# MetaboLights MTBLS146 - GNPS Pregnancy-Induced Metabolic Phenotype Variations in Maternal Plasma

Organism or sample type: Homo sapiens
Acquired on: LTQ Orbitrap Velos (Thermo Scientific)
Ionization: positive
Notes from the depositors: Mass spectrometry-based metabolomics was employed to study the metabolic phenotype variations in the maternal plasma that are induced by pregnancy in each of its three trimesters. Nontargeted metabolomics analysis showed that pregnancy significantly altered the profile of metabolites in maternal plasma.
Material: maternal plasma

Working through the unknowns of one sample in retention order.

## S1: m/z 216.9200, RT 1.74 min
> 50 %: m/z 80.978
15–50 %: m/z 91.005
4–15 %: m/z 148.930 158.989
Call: Likely inorganic or metal-containing ion. A better scan would help confirm this. Estimated probability 0.78.

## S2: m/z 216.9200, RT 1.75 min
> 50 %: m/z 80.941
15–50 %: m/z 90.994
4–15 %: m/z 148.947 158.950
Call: Likely inorganic or metal-containing ion. Estimated probability 0.65.

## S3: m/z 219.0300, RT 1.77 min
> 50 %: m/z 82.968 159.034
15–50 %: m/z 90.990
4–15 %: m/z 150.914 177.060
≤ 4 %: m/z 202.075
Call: Likely inorganic or metal-containing ion. A better scan would help confirm this. Estimated probability 0.78.

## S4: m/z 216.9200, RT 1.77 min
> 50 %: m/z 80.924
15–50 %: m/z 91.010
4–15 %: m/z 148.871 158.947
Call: Likely inorganic or metal-containing ion. Estimated probability 0.65.

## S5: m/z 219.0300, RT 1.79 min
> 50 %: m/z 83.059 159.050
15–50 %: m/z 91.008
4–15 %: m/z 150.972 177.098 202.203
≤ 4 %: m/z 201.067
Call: Likely inorganic or metal-containing ion. A better scan would help confirm this. Estimated probability 0.78.

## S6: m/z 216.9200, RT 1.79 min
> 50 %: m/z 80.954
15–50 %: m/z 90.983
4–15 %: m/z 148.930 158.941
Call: Likely inorganic or metal-containing ion. A better scan would help confirm this. Estimated probability 0.78.

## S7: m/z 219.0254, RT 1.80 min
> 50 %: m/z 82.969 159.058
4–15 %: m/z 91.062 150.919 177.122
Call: Likely inorganic or metal-containing ion. A better scan would help confirm this. Estimated probability 0.78.

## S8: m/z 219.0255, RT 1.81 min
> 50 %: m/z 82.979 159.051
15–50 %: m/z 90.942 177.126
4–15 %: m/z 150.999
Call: Likely inorganic or metal-containing ion. A better scan would help confirm this. Estimated probability 0.78.

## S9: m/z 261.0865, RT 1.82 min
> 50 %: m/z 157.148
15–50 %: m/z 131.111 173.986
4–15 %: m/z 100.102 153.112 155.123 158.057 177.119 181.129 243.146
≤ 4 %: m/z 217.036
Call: Ion formula C8H18N2NaO4S+; adduct and structure open. A better scan would help confirm this. Much of the strong signal is not assigned to this ion.

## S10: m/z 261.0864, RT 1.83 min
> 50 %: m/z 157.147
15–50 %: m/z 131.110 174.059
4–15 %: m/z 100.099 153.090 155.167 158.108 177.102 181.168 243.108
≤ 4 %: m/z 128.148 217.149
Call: Ion formula C8H18N2NaO4S+; adduct and structure open. A better scan would help confirm this. Much of the strong signal is not assigned to this ion.

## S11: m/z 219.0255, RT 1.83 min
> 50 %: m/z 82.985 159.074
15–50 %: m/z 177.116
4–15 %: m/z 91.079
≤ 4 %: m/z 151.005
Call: Likely inorganic or metal-containing ion. A better scan would help confirm this. Estimated probability 0.78.

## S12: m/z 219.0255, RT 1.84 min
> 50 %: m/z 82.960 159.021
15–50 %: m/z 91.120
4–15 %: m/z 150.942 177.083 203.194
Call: Likely inorganic or metal-containing ion. A better scan would help confirm this. Estimated probability 0.77.

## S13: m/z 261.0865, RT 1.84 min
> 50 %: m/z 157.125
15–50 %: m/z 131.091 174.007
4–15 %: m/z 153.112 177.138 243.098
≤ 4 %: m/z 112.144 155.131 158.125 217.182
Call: Ion formula C8H18N2NaO4S+; adduct and structure open. A better scan would help confirm this. Much of the strong signal is not assigned to this ion.

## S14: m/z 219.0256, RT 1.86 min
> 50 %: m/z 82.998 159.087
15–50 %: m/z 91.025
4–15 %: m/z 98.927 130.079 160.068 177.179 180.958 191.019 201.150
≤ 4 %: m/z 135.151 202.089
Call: Likely inorganic or metal-containing ion. A better scan would help confirm this. Estimated probability 0.77.

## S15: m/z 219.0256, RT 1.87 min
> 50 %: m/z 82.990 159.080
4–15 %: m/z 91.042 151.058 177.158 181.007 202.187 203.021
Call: Likely inorganic or metal-containing ion. A better scan would help confirm this. Estimated probability 0.78.

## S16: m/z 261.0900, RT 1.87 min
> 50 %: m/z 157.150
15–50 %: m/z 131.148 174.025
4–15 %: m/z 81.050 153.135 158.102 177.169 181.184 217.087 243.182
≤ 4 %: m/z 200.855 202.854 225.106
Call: Ion formula probably C8H18N2NaO4S+. A better scan would help confirm this. Much of the strong signal is not assigned to this ion.

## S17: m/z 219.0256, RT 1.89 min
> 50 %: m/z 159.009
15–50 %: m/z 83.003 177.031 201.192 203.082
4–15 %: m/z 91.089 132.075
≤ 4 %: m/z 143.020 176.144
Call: Likely inorganic or metal-containing ion. A better scan would help confirm this. Estimated probability 0.78.

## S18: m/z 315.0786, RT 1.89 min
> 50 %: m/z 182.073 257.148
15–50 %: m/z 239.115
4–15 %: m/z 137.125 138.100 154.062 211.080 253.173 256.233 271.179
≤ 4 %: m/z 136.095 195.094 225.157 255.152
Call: Ion formula probably C10H16N2NaO8+. A better scan would help confirm this. Much of the strong signal is not assigned to this ion.

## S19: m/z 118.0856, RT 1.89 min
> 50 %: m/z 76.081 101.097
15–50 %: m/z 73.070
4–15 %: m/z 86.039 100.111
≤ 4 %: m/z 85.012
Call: Ion formula probably C5H12NO2+. Much of the strong signal is not assigned to this ion.

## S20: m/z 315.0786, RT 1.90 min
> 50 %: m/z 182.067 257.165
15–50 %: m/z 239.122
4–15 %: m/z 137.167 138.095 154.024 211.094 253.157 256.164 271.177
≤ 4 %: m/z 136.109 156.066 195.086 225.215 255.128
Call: Ion formula probably C10H16N2NaO8+. A better scan would help confirm this. Much of the strong signal is not assigned to this ion.

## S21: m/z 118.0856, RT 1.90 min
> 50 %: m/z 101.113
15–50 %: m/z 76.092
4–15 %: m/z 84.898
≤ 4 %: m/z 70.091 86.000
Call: Ion formula probably C5H12NO2+. Much of the strong signal is not assigned to this ion.

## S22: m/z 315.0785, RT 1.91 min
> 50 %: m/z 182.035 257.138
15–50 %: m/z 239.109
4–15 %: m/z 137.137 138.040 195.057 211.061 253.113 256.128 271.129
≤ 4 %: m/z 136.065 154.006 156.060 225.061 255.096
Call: Ion formula probably C10H16N2NaO8+. A better scan would help confirm this. Much of the strong signal is not assigned to this ion.
